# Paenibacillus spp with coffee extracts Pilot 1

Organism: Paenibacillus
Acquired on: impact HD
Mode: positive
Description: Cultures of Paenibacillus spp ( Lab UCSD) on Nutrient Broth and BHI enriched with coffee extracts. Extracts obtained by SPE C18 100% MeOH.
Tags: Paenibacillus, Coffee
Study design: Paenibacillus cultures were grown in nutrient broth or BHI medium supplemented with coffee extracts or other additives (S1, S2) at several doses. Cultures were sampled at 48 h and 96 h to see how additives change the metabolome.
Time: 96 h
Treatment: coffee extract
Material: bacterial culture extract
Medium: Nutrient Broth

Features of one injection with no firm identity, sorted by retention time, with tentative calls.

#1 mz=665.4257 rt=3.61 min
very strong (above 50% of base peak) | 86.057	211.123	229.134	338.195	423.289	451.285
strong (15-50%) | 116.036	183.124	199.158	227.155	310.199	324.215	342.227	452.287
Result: Not annotated.

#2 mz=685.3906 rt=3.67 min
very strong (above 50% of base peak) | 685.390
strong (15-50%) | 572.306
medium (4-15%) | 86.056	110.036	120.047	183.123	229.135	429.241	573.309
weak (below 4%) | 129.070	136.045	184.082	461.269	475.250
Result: No annotation.

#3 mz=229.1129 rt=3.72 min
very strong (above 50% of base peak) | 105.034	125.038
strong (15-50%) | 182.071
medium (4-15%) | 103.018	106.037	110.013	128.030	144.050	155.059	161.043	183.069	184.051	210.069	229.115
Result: Unknown.

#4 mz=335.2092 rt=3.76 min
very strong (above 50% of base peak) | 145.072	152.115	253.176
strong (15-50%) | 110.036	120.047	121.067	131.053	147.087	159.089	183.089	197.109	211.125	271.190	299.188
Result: Mass differences fit 2 H2O to 299.188.

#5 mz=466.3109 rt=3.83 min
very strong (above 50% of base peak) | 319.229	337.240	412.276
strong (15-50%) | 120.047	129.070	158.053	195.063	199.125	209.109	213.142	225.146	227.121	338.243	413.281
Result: Mass differences fit 3 H2O to 412.276.

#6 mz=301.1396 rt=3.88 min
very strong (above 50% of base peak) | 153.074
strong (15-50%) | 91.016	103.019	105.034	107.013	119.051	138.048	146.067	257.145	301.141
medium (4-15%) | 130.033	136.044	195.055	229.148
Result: Unknown.

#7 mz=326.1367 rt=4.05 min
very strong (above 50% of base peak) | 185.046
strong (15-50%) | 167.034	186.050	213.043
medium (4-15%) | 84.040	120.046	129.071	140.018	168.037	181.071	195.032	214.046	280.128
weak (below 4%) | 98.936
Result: Tentative formulas, best first: C14H20N3O6+ 0.33.

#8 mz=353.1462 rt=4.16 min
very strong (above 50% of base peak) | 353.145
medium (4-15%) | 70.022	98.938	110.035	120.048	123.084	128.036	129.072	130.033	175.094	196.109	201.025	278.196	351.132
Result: Low-mass fragments fit 110.035 C4H4N3O+.

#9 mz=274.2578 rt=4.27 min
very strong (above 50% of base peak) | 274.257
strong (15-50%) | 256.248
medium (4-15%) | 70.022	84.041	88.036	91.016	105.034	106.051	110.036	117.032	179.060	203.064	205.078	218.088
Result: Mass differences fit H2O to 256.248.

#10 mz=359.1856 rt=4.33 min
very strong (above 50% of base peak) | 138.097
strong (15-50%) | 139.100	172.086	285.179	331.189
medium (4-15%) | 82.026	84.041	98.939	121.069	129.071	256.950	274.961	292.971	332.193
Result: Mass differences fit CO to 331.189.

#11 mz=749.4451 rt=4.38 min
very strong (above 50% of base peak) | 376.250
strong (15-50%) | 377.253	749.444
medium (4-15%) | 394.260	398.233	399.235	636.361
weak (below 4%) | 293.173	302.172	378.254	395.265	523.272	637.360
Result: Tentative formulas, best first: C36H65N2O14+ 0.09.

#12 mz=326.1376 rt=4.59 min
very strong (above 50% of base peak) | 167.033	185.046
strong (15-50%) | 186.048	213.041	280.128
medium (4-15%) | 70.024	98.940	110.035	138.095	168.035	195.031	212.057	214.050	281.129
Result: Tentative composition C19H20NO4+. A better scan would help confirm this.
Peak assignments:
167.033 C8H7O4+ loss of C11H13N
185.046 C11H7NO2+•
213.041 C12H7NO3+•
214.050 C12H8NO3+ loss of C7H12O

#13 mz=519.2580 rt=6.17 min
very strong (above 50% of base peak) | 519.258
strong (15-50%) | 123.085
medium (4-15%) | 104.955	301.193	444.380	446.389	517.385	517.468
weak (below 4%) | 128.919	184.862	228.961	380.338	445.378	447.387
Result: Tentative composition C27H34F3N4O3+. A better scan would help confirm this.

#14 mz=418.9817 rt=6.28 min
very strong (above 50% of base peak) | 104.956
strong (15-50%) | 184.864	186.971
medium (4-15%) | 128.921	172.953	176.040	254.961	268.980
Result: Reads as inorganic or metal-containing ion.

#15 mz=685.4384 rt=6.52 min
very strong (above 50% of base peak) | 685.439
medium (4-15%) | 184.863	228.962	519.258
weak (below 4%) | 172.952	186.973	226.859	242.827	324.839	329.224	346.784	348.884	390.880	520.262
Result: Tentative composition C42H63NaO4P+. Another ion of the same compound would help confirm this.

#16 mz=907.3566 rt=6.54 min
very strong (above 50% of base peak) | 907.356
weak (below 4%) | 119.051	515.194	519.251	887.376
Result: Tentative composition C42H60NaO20+. A better scan would help confirm this.

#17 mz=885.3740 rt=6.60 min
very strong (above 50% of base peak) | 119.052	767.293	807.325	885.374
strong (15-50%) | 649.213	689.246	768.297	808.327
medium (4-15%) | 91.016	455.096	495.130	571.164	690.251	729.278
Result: Tentative composition C42H61O20+. Another ion of the same compound would help confirm this.
Peak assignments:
455.096 C23H19O10+
571.164 C25H31O15+
649.213 C31H37O15+
729.278 C30H49O20+ loss of C12H12
768.297 C40H48O15+•
807.325 C36H55O20+ loss of C6H6
885.374 C42H61O20+ precursor

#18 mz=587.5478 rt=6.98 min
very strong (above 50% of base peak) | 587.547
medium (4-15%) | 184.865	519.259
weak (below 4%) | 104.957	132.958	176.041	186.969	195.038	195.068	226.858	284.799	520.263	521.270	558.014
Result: Reads as inorganic or metal-containing ion. A better scan would help confirm this.

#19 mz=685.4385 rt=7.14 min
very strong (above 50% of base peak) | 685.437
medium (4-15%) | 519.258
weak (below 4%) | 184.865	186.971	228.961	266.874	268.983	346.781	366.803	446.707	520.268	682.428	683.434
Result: Composition C42H63NaO4P+; not identified further. Another ion of the same compound would help confirm this.

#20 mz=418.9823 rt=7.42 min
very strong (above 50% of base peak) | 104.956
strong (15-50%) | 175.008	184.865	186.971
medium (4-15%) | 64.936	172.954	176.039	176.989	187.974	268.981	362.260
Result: Reads as inorganic or metal-containing ion.

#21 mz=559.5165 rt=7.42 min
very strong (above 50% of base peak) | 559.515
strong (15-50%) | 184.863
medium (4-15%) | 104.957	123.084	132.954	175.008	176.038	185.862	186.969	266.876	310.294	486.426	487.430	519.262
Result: Reads as inorganic or metal-containing ion. A better scan would help confirm this.

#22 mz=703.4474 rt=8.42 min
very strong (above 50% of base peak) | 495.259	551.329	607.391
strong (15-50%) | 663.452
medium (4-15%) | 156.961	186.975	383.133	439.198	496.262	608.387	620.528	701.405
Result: Tentative composition C42H65NaO5P+.

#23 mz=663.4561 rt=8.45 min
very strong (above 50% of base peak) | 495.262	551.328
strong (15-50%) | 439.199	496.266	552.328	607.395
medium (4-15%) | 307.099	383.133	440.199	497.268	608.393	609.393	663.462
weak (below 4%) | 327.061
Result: Tentative composition C42H64O4P+. This spectrum alone may not be enough to confirm it.

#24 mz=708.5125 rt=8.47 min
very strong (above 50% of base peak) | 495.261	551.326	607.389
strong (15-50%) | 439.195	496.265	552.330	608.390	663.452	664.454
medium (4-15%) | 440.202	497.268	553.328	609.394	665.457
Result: Tentative formulas, best first: C37H76NO7P2+ 0.18. Mass differences fit C2H7N to 663.452.

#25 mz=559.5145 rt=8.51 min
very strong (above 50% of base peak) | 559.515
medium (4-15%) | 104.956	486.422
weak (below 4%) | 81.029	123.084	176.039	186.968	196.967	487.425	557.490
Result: Reads as inorganic or metal-containing ion. A better scan would help confirm this.

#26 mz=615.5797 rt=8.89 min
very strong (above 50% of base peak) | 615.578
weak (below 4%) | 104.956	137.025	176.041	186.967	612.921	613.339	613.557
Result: Reads as inorganic or metal-containing ion. A better scan would help confirm this.

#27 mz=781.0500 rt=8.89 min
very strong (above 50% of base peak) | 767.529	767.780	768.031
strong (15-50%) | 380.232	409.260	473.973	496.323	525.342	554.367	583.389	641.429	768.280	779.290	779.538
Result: Tentative composition C34H21O22+. A better scan would help confirm this. Some main peaks are unassigned, so the spectrum may be mixed.

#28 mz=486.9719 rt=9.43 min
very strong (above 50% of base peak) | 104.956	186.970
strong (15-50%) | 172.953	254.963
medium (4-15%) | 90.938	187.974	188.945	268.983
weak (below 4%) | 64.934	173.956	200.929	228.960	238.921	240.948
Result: Reads as inorganic or metal-containing ion.

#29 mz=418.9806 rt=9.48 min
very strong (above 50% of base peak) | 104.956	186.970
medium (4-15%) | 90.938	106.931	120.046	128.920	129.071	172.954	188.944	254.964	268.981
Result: Reads as inorganic or metal-containing ion.
